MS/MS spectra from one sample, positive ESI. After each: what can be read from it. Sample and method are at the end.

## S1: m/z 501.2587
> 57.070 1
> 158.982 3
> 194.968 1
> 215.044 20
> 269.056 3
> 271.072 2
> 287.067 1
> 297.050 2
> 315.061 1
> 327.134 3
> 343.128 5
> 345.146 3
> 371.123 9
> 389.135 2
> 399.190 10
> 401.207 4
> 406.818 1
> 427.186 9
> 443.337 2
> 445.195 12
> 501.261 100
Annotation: Precursor loses C4H8 to 445.195. Tentative formulas, best first: C27H37N2O7+ 0.21. Eluted at 7.2 min.

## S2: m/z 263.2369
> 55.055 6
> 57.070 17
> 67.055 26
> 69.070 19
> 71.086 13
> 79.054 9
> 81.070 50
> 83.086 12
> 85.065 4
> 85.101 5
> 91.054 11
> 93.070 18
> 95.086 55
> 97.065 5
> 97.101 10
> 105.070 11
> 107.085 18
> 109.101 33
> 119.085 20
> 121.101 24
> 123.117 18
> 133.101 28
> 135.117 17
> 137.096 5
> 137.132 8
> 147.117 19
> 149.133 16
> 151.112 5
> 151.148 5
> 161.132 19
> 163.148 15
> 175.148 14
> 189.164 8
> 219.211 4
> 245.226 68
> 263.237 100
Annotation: Precursor loses H2O to 245.226. Ion formula C18H31O+; adduct and structure open. Eluted at 7.2 min.

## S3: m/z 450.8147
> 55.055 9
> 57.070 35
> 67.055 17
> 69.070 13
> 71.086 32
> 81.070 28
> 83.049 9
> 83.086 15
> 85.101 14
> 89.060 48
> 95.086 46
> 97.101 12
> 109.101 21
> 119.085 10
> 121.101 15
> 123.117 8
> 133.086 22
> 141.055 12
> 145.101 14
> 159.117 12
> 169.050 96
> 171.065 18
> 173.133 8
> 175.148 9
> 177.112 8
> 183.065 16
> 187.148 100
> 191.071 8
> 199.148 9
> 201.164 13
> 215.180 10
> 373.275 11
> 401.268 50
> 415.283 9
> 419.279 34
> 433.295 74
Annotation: Fragments with one fitting formula: 169.050 C8H9O4+, 133.086 C6H13O3+, 109.101 C8H13+, 95.086 C7H11+, 89.060 C4H9O2+, 81.070 C6H9+, 71.086 C5H11+, 57.070 C4H9+. Possible markers: 133.086 (polyethylene glycol unit), 89.060 (polyethylene glycol unit). Eluted at 7.2 min.

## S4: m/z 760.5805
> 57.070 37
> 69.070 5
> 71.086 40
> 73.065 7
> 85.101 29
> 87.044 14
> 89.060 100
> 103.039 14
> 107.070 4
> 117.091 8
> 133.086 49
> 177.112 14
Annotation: Fragment formulas: 133.086 C6H13O3+, 89.060 C4H9O2+, 71.086 C5H11+, 57.070 C4H9+. Tentatively CCCCCCCCCCCCCCOCCOCCOCCOCCOCCOCCOCCOCCOCCOCCOCCOCCO or a related isomer (C38H78O13, [M+NH4]+). Eluted at 7.3 min.
Possible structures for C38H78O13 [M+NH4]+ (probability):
0.52 CCCCCCCCCCCCCCOCCOCCOCCOCCOCCOCCOCCOCCOCCOCCOCCOCCO
0.48 something else

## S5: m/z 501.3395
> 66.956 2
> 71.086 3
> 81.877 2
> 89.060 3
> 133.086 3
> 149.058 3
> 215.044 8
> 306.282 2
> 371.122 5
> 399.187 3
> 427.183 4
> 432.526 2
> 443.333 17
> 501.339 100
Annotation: Fragment formulas: 443.333 C23H48NaO6+, 133.086 C6H13O3+, 89.060 C4H9O2+, 71.086 C5H11+. Ion formula probably C25H50NaO8+. Eluted at 7.3 min.

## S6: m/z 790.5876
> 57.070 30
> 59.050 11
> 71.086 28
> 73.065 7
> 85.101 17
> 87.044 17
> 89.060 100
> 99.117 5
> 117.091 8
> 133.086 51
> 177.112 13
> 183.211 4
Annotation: Assigned ions: 133.086 C6H13O3+, 89.060 C4H9O2+, 57.070 C4H9+. Ion C39H84NO14+, likely [M+NH4]+ of C39H80O14; structure open. Eluted at 7.3 min.
Possible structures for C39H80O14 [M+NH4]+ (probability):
0.26 CCCCCCCCCCCCCOCCOCCOCCOCCOCCOCCOCCOCCOCCOCCOCCOCCOCCO
0.05 CC(C)CCCCCCCCCCOCCOCCOCCOCCOCCOCCOCCOCCOCCOCCOCCOCCOCCO
0.69 something else

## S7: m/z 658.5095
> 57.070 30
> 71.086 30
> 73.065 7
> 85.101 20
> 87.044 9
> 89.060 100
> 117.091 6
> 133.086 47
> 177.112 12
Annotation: Tentatively C13-Alcohol-10-ethoxylate, CCCCCCCCCCCCCOCCOCCOCCOCCOCCOCCOCCOCCOCCOCCO or a related isomer (C33H68O11, [M+NH4]+). Eluted at 7.3 min.
Possible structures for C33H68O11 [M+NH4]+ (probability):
0.38 C13-Alcohol-10-ethoxylate, CCCCCCCCCCCCCOCCOCCOCCOCCOCCOCCOCCOCCOCCOCCO
0.04 CC(C)CCCCCCCCCCOCCOCCOCCOCCOCCOCCOCCOCCOCCOCCO
0.58 something else

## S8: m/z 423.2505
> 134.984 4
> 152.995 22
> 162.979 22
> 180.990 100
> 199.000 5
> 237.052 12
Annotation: Fragments: 237.052 C8H14O6P+, 199.000 C4H8O7P+, 180.990 C4H6O6P+, 162.979 C4H4O5P+, 152.995 C3H6O5P+, 134.984 C3H4O4P+. [M+H]+ of C20H39O7P; best candidate, uncertain: dibutyl 2-dibutoxyphosphorylbutanedioate, CCCCOC(=O)CC(C(=O)OCCCC)P(=O)(OCCCC)OCCCC. Likely class: Organic phosphonic acids and derivatives. Eluted at 7.3 min.
Possible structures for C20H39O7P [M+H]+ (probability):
0.63 dibutyl 2-dibutoxyphosphorylbutanedioate, CCCCOC(=O)CC(C(=O)OCCCC)P(=O)(OCCCC)OCCCC
0.37 something else

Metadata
Mass spectrometer: Q Exactive
Method: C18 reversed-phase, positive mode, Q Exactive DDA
Run type: blank
Dataset: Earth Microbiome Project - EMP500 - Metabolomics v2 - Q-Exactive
